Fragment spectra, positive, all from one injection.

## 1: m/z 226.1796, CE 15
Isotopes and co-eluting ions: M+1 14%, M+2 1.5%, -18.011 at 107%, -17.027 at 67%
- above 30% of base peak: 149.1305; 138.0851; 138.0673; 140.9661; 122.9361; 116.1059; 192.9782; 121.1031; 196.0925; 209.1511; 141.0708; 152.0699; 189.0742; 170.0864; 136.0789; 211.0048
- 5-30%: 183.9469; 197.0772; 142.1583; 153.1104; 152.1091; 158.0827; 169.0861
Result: Tentative composition C13H24NO2+. This scan alone may not settle the call. Some main peaks are unassigned, so the spectrum may be mixed. Retention 863 s.

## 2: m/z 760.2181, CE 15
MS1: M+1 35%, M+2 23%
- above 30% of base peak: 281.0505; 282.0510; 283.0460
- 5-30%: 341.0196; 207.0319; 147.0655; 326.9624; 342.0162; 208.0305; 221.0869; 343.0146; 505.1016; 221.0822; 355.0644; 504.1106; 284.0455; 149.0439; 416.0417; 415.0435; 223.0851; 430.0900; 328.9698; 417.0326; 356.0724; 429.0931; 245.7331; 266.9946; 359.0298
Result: Likely siloxane background ion. Retention 869 s.

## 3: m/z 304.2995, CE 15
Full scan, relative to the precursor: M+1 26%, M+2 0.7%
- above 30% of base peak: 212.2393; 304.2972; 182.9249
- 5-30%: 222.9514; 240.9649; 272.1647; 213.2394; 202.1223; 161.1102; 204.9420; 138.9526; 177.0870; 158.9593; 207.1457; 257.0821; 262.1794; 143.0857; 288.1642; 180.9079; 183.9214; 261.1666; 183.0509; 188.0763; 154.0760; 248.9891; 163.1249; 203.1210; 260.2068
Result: Tentative composition C21H38N+. Some main peaks are unassigned, so the spectrum may be mixed. Retention 870 s.

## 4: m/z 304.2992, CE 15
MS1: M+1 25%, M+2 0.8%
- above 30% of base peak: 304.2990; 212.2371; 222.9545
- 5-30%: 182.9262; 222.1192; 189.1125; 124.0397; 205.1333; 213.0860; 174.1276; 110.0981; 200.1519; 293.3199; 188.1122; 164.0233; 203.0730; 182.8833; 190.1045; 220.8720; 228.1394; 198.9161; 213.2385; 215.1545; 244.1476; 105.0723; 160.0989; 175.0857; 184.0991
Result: Tentatively Benzododecinium, CCCCCCCCCCCC[N+](C)(C)Cc1ccccc1 or a related isomer (C21H38N, [M]+). Some main peaks are unassigned, so the spectrum may be mixed. Retention 854 s.

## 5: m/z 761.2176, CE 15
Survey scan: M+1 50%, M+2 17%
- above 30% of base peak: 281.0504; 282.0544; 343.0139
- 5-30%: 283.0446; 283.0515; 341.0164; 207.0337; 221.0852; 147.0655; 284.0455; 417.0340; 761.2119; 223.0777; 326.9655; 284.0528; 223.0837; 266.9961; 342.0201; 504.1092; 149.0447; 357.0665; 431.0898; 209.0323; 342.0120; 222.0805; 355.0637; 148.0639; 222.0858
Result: Likely siloxane background ion. Retention 891 s.

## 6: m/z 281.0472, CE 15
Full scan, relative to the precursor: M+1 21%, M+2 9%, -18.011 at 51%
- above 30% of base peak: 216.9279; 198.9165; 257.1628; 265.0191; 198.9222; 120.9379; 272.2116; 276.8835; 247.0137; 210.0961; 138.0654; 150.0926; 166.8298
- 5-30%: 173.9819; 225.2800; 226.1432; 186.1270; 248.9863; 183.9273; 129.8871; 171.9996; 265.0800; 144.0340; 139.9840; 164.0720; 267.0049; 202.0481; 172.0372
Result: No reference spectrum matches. No formula scored well. Retention 881 s.

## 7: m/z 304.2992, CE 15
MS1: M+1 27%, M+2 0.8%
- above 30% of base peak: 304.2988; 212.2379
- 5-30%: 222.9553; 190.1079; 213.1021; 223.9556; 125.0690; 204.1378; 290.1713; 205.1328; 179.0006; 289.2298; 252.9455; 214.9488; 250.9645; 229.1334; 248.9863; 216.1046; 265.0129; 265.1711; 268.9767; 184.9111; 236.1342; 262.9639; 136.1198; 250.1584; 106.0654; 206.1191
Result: Tentatively Benzododecinium, CCCCCCCCCCCC[N+](C)(C)Cc1ccccc1 or a related isomer (C21H38N, [M]+). Some main peaks are unassigned, so the spectrum may be mixed. Retention 918 s.

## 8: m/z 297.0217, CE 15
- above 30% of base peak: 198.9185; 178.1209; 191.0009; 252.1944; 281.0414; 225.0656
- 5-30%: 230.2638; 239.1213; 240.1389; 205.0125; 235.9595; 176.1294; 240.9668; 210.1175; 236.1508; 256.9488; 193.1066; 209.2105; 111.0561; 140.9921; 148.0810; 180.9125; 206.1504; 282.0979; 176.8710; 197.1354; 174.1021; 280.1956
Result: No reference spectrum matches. No formula scored well. The spectrum may be mixed. Retention 875 s.

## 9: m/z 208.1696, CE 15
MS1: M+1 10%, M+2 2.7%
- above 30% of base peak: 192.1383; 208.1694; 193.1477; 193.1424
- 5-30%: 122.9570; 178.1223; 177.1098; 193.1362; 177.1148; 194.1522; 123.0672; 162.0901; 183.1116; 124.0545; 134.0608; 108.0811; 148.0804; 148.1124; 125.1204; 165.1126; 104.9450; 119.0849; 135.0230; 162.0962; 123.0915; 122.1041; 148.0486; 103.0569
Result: Tentative composition C13H22NO+. Retention 862 s.
Chance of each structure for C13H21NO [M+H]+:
  3,6-ditert-butyl-1H-pyridin-2-one, CC(C)(C)c1ccc(C(C)(C)C)c(=O)[nH]1, p=0.10
  2,6-ditert-butyl-1H-pyridin-4-one, CC(C)(C)c1cc(=O)cc(C(C)(C)C)[nH]1, p=0.03
  something else, p=0.87
Peaks:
  208.1694 = precursor
  193.1477 = C12H19NO+•
  192.1383 = C12H18NO+
  178.1223 = C11H16NO+
  148.1124 = C10H14N+
  123.0672 = C7H9NO+•
  119.0849 = C9H11+
  108.0811 = C7H10N+

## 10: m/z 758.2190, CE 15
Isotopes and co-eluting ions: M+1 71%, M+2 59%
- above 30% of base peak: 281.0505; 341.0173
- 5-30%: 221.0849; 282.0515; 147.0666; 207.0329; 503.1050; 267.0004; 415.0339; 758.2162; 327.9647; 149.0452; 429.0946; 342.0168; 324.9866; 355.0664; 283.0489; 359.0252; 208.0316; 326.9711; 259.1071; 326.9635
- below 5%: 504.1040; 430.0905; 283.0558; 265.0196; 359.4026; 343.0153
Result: Likely siloxane background ion. Retention 868 s.

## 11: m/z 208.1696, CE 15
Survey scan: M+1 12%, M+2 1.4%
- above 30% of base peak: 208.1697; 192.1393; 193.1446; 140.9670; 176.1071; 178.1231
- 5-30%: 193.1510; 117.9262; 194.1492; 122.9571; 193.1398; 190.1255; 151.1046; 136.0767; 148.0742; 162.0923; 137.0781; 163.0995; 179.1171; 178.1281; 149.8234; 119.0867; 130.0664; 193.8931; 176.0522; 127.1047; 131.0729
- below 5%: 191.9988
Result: Tentative composition C13H22NO+. Retention 894 s.

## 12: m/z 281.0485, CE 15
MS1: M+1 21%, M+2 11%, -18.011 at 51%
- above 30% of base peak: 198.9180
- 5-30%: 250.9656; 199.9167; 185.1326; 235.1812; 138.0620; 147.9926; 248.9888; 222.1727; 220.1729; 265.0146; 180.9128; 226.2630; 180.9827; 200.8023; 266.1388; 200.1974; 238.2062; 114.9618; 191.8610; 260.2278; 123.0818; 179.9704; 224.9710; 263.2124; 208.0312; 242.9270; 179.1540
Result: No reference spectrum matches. No formula scored well. Small ions: 123.0818 C8H11O+. Retention 897 s.

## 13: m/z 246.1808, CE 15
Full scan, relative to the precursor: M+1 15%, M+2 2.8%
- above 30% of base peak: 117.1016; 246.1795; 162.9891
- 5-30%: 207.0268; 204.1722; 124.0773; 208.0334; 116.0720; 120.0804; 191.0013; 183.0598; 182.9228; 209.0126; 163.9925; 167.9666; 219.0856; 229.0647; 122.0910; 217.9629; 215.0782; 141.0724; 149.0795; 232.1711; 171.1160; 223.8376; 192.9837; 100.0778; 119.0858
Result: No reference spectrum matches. No formula scored well. Neutral losses: C2H2O to 204.1722. Small ions: 117.1016 C5H13N2O+, 116.0720 C5H10NO2+. Retention 906 s.

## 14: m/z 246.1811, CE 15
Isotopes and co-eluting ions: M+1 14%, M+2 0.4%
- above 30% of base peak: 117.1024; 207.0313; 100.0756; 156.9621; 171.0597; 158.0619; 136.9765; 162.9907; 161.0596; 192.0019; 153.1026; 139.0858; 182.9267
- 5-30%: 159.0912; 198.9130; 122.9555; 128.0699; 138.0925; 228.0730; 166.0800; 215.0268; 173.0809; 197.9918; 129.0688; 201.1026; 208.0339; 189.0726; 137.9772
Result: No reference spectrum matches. No formula scored well. Small ions: 117.1024 C5H13N2O+. Retention 857 s.

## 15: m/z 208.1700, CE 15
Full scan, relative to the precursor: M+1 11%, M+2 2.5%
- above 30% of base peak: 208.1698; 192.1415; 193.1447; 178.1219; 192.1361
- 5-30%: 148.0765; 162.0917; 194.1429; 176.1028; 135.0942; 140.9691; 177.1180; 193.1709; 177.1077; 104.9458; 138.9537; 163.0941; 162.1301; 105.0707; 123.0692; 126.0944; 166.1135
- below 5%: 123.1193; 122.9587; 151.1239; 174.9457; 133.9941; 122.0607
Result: Tentative composition C13H22NO+. This scan alone may not settle the call. Retention 910 s.

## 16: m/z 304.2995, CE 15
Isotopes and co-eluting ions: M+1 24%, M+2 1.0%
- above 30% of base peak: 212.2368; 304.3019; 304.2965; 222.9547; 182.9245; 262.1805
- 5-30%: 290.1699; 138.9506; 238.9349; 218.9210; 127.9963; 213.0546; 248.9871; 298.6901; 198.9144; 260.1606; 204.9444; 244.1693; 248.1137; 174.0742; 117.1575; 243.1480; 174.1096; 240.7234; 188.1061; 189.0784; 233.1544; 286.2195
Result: Tentatively Benzododecinium, CCCCCCCCCCCC[N+](C)(C)Cc1ccccc1 or a related isomer (C21H38N, [M]+). Some main peaks are unassigned, so the spectrum may be mixed. Retention 885 s.

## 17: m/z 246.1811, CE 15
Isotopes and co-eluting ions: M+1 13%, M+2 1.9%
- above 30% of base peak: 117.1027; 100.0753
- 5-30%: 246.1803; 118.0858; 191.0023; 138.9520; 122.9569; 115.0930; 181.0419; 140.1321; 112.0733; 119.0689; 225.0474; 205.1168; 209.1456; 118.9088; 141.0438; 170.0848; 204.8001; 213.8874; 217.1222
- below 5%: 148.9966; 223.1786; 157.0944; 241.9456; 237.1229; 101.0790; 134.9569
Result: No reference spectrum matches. Ranked ion formulas (unconfirmed): C11H24N3O3+ 0.34. Small ions: 118.0858 C5H12NO2+, 117.1027 C5H13N2O+. Retention 888 s.

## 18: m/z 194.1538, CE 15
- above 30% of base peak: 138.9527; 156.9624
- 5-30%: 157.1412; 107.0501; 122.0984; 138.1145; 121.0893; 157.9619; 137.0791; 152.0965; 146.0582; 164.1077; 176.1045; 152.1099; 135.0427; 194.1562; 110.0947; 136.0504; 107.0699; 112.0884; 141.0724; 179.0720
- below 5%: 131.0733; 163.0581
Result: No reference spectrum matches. No formula scored well. Small ions: 107.0501 C7H7O+. The spectrum may be mixed. Retention 900 s.

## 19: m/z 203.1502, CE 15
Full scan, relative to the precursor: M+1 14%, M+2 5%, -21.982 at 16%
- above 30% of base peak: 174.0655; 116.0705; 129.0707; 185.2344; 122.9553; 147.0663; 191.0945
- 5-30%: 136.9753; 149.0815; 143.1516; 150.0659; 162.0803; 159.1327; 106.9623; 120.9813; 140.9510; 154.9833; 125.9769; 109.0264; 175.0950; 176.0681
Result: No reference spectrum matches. No formula scored well. Small ions: 116.0705 C5H10NO2+. Retention 850 s.

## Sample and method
Instrument: Waters SYNAPT G2-S
